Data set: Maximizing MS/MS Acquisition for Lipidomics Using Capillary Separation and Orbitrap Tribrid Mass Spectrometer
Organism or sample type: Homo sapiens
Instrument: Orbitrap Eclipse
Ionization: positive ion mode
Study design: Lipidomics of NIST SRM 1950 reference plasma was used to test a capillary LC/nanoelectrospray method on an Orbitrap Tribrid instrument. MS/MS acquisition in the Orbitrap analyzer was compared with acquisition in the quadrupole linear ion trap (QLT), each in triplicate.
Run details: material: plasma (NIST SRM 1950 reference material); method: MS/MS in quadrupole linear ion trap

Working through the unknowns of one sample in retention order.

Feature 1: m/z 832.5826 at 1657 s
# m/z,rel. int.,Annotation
86.0400,132,
146.9471,170,C3O5P+
184.1050,620,
341.3000,52,
627.5660,79,C40H76NaO3+
649.6030,999,
773.5801,335,C45H83NaO6P+ (CHNO2 lost)
832.5760,181,C46H84NNaO8P+ precursor
Identity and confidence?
Ion C46H84NNaO8P+, likely [M+Na]+ of C46H84NO8P; structure open. Class: Glycerophospholipids. This scan alone may not settle the call. Estimated probability 0.84.

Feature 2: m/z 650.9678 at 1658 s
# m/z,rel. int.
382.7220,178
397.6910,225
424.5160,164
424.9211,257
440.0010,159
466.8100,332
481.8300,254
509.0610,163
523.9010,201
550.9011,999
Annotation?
Reads as inorganic or metal-containing ion. Estimated probability 0.65.

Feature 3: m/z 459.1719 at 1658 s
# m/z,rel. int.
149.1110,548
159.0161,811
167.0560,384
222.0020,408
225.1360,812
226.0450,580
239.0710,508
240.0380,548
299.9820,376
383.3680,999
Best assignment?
No annotation.

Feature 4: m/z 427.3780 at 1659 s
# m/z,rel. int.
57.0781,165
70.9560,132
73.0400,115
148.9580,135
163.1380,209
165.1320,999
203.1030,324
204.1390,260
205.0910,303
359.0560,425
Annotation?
Ion formula probably C26H51O4+. Much of the strong signal is not assigned to this ion.

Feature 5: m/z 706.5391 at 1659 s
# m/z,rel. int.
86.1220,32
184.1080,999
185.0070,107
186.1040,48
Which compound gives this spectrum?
Ion formula probably C38H77NO8P+. Class: Glycerophospholipids. Estimated probability 0.72.

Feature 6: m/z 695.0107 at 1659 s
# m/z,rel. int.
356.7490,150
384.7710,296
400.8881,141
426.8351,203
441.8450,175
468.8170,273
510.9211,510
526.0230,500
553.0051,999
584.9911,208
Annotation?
Reads as inorganic or metal-containing ion. Estimated probability 0.65.

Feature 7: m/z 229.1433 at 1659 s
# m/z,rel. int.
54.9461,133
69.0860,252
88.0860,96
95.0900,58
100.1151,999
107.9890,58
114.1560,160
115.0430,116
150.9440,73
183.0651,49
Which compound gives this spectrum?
Ion formula probably C12H21O4+. This ion alone may not settle the call. Much of the strong signal is not assigned to this ion.

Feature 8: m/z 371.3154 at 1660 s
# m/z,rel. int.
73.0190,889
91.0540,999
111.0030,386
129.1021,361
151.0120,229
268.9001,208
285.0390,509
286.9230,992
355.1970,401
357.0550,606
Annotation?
Unassigned.

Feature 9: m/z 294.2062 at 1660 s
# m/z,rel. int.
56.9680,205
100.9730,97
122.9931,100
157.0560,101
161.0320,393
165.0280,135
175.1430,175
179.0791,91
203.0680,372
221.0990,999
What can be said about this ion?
Ion formula probably C17H28NO3+. Much of the strong signal is not assigned to this ion.

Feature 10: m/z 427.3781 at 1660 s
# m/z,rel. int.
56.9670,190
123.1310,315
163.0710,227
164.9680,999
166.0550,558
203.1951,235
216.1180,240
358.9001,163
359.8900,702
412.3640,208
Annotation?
Composition C26H51O4+; not identified further. This scan alone may not settle the call. Much of the strong signal is not assigned to this ion.

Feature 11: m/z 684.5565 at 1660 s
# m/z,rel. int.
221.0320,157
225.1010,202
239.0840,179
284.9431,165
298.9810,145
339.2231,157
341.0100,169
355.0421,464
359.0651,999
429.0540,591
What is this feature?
Ion formula probably C43H74NO5+. This scan alone may not settle the call. Much of the strong signal is not assigned to this ion.

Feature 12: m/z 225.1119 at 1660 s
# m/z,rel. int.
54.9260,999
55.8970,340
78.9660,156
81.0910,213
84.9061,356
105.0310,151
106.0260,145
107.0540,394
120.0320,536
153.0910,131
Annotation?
Composition C12H17O4+; not identified further. This scan alone may not settle the call. Much of the strong signal is not assigned to this ion.

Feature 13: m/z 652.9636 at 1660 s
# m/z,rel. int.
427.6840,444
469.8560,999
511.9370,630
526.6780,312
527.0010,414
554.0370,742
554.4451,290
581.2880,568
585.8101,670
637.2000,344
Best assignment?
Reads as inorganic or metal-containing ion. Estimated probability 0.65.

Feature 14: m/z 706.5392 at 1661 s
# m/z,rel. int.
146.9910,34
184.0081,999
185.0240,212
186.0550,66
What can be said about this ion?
Ion formula probably C38H77NO8P+. This scan alone may not settle the call.

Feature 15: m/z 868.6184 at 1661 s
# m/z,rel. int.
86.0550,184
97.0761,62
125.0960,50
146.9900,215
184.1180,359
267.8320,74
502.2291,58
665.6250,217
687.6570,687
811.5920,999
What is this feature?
Not annotated.
